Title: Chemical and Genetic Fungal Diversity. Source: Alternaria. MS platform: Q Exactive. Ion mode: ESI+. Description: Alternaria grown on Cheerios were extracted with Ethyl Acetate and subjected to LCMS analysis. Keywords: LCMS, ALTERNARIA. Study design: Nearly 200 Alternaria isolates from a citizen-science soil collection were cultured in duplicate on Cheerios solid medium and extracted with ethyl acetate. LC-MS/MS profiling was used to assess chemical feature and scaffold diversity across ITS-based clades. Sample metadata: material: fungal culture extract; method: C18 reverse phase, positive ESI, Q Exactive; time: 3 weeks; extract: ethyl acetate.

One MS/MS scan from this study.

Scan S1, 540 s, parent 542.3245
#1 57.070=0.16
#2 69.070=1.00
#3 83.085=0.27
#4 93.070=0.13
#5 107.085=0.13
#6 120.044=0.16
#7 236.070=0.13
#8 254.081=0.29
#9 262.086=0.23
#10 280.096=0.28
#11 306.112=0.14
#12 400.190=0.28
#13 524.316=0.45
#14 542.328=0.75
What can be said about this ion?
Formula candidates: C35H44NO4+, score 0.69. Under C35H44NO4+: peaks explained: 524.316 C35H42NO3+, 400.190 C26H26NO3+, 306.112 C19H16NO3+, 280.096 C17H14NO3+, 262.086 C17H12NO2+, 254.081 C15H12NO3+, 236.070 C15H10NO2+, 120.044 C7H6NO+, 107.085 C8H11+, 93.070 C7H9+, 83.085 C6H11+, 69.070 C5H9+, 57.070 C4H9+.
